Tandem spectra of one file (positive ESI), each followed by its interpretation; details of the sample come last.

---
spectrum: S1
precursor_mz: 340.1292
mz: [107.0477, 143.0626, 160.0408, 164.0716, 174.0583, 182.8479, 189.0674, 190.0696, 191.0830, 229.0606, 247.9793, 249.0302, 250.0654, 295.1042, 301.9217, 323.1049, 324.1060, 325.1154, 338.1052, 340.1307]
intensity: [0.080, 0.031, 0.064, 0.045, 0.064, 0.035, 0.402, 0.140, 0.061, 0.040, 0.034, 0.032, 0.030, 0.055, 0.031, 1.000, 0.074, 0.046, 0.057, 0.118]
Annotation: Likely formula C18H17N3O4 ([M+H]+, ion C18H18N3O4+). Eluted at 0.7 min.
Assigned peaks: 164.0716 C9H10NO2+; 189.0674 C10H9N2O2+; 191.0830 C10H11N2O2+; 323.1049 C18H15N2O4+ loss of NH3; 340.1307 C18H18N3O4+ (precursor)

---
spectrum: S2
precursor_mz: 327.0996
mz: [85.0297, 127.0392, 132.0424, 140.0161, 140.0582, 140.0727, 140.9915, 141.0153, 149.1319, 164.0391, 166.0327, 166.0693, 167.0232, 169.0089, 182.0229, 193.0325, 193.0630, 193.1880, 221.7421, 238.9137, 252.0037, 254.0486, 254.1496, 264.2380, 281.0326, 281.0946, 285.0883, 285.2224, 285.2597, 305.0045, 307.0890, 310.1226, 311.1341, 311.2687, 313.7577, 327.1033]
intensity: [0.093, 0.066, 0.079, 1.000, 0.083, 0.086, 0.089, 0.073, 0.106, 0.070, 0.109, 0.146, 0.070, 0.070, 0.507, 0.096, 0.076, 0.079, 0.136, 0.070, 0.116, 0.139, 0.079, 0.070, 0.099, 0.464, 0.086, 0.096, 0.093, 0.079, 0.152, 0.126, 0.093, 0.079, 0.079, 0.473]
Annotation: Mass differences fit CH2O2 to 281.0946. Low-mass fragments fit 85.0297 C4H5O2+. Ranked ion formulas (unconfirmed): C14H19N2O5S+ 0.13. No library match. Eluted at 0.8 min.

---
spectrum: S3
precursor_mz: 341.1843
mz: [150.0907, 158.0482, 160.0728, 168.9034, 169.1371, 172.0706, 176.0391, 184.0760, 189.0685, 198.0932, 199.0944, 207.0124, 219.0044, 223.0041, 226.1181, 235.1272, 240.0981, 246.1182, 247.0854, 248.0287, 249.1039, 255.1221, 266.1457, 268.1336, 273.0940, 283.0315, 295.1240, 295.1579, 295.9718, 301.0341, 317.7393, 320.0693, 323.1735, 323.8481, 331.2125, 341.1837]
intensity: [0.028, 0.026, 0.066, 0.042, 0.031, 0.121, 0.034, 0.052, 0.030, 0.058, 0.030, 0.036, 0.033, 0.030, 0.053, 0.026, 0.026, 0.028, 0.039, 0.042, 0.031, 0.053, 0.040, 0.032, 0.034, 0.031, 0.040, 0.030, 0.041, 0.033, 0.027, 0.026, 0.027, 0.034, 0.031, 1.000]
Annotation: Mass differences fit H2O to 323.1735. No formula scored well. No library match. Eluted at 1.6 min.

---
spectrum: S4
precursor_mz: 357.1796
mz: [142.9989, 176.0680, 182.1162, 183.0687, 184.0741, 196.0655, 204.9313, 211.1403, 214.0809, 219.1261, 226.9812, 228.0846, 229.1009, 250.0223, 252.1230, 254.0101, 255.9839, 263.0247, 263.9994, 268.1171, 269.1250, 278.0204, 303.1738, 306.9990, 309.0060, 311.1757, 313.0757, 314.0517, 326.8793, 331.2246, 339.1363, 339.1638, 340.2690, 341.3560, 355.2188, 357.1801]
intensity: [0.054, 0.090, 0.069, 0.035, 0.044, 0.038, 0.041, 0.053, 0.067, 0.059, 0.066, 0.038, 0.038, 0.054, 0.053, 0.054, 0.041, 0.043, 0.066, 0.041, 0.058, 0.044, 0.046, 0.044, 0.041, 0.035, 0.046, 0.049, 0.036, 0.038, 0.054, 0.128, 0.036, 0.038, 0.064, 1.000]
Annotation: Mass differences fit CH2O2 to 311.1757. No formula scored well. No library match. Eluted at 1.8 min.

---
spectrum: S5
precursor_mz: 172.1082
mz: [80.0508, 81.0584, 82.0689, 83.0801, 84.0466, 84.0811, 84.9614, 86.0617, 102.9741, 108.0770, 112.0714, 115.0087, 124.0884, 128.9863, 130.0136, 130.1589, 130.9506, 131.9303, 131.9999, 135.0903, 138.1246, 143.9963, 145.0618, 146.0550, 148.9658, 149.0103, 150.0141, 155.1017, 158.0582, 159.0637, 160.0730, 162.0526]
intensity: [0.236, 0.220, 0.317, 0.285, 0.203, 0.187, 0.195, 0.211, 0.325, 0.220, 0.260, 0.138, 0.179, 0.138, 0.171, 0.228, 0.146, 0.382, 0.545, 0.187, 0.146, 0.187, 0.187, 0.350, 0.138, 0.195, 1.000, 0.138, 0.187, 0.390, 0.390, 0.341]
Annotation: Low-mass fragments fit 84.0811 C5H10N+, 80.0508 C5H6N+. Possible markers: 84.0811 (lysine or pipecolate immonium). No formula scored well. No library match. Eluted at 1.9 min.

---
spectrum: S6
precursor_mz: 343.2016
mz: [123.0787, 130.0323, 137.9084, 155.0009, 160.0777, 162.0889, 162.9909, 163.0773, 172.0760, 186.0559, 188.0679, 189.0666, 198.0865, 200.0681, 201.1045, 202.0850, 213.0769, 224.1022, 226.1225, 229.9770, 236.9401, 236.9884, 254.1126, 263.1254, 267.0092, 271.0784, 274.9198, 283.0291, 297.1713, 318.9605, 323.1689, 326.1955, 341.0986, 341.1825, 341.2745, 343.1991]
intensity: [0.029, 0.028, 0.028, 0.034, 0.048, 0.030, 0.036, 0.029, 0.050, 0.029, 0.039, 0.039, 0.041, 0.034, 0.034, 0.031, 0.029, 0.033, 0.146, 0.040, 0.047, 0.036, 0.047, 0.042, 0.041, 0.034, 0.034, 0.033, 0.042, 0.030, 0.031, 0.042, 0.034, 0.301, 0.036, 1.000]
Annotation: Ion formula probably C20H27N2O3+. Eluted at 1.9 min.

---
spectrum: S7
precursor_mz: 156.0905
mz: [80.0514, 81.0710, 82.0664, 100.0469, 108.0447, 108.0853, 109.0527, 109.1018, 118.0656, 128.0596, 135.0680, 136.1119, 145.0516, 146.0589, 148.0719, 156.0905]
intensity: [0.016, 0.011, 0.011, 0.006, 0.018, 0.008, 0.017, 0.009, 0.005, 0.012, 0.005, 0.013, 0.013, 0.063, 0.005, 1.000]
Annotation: Mass differences fit C2H4 to 128.0596. Low-mass fragments fit 82.0664 C5H8N+, 81.0710 C6H9+. No formula scored well. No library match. Eluted at 2.0 min.

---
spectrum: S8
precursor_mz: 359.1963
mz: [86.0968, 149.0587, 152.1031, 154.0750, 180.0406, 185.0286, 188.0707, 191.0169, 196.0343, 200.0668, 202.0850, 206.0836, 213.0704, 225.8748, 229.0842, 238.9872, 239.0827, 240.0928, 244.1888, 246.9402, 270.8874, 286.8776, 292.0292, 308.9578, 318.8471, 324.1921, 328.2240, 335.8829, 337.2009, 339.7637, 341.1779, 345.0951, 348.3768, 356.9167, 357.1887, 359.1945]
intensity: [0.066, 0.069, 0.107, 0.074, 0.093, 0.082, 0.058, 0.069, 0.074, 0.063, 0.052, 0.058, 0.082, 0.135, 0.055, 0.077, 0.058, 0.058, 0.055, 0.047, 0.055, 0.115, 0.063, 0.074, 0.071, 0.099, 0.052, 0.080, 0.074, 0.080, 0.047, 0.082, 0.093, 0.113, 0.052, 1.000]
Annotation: Ion formula probably C20H27N2O4+. A better scan would help confirm this. Eluted at 2.1 min.

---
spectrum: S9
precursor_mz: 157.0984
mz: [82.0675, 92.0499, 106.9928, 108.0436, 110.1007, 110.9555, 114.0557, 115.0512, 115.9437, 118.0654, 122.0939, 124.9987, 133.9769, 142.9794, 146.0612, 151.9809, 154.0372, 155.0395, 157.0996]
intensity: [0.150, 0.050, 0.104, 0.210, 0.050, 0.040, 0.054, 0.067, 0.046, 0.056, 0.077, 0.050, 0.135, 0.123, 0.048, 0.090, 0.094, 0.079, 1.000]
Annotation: Mass differences fit C3H6 to 115.0512, C2H5NO2 to 82.0675. Low-mass fragments fit 114.0557 C5H8NO2+. No formula scored well. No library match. Eluted at 2.2 min.

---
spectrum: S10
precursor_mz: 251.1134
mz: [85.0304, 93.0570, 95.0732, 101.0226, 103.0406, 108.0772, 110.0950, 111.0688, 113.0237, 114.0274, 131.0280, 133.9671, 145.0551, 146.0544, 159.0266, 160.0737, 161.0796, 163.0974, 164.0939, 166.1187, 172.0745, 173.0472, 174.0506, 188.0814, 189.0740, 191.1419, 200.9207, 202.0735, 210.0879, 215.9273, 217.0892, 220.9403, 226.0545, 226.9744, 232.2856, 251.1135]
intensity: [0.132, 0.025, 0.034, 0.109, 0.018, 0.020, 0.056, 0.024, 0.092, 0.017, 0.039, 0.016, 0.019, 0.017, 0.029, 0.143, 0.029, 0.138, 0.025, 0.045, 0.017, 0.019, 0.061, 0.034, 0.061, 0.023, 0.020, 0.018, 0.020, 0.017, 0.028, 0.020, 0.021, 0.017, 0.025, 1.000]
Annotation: Mass differences fit C2H8NO4P to 110.0950. No formula scored well. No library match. Eluted at 2.3 min.

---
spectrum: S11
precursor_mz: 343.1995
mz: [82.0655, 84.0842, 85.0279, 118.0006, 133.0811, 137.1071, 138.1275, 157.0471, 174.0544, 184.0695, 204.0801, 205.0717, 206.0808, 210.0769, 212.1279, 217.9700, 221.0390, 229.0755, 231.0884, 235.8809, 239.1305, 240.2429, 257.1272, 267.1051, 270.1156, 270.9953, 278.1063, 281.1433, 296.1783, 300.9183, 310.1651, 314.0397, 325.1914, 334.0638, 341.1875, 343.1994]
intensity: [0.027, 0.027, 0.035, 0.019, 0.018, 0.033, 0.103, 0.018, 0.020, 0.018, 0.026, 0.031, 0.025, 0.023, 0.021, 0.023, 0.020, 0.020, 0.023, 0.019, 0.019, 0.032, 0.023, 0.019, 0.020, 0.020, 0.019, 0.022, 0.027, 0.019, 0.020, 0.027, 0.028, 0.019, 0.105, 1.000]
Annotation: Low-mass fragments fit 138.1275 C9H16N+, 137.1071 C8H13N2+, 82.0655 C5H8N+. Ranked ion formulas (unconfirmed): C20H27N2O3+ 0.32. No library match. Eluted at 2.7 min.

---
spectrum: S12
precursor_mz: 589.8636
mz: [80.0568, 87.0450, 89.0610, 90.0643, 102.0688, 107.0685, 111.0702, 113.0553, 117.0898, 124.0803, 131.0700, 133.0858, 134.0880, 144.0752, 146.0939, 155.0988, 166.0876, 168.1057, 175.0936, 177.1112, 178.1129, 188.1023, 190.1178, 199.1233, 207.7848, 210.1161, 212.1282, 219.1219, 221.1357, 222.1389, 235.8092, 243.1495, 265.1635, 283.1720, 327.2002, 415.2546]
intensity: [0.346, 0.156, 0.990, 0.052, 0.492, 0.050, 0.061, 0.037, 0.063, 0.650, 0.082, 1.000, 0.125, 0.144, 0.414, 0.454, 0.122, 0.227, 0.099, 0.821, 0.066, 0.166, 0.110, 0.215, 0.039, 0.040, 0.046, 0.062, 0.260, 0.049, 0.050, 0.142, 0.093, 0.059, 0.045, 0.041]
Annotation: Low-mass fragments fit 166.0876 C9H12NO2+, 89.0610 C4H9O2+, 87.0450 C4H7O2+. Possible markers: 89.0610 (polyethylene glycol unit). No formula scored well. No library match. Eluted at 4.3 min.

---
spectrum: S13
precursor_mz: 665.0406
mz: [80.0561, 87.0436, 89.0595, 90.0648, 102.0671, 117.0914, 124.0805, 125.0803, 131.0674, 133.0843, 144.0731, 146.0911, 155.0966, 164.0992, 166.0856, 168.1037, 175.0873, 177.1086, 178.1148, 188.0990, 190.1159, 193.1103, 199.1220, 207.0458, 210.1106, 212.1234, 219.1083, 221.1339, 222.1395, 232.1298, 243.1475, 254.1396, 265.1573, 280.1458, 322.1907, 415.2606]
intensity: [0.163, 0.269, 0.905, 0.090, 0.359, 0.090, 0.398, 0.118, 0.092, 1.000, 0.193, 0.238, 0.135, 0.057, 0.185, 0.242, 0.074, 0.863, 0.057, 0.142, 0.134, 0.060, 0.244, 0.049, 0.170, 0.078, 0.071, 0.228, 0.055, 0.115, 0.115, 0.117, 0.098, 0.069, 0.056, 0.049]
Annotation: Low-mass fragments fit 89.0595 C4H9O2+, 87.0436 C4H7O2+. Possible markers: 89.0595 (polyethylene glycol unit). No formula scored well. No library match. Eluted at 4.4 min.

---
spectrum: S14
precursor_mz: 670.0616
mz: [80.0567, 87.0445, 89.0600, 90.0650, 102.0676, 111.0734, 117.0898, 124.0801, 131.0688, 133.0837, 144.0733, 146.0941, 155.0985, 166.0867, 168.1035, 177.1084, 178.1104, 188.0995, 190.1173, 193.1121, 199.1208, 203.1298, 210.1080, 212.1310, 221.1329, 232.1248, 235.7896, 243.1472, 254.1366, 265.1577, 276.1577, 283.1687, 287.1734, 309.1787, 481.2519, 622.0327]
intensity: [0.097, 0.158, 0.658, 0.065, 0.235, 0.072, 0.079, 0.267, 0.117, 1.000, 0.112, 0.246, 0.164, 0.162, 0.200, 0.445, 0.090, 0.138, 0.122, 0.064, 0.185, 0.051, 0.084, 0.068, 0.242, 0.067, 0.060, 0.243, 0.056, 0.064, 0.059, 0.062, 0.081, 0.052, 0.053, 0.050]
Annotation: Low-mass fragments fit 89.0600 C4H9O2+, 87.0445 C4H7O2+. Possible markers: 89.0600 (polyethylene glycol unit). No formula scored well. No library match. Eluted at 4.4 min.

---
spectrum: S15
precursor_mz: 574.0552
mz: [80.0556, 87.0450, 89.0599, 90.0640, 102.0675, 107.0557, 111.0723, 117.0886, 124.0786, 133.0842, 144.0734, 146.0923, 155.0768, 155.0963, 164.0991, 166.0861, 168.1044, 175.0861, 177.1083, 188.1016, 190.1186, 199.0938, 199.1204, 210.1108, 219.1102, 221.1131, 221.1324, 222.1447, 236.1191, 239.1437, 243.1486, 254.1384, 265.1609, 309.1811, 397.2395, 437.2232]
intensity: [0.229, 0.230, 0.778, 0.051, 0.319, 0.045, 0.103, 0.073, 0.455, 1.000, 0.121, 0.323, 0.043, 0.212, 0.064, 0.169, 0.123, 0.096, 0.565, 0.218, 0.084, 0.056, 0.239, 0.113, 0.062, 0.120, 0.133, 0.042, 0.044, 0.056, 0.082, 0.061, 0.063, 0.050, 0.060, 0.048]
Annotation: Low-mass fragments fit 89.0599 C4H9O2+, 87.0450 C4H7O2+. Possible markers: 89.0599 (polyethylene glycol unit). No formula scored well. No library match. Eluted at 4.4 min.

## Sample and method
Species: Homo sapiens
Instrument: impact
Extract: ethanol-water (9:1)
Clinical group: healthy
Material: feces
Method: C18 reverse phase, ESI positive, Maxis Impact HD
Time: day 18
Data set: Malawi Legume Study
Tags: Stool, metabolomics
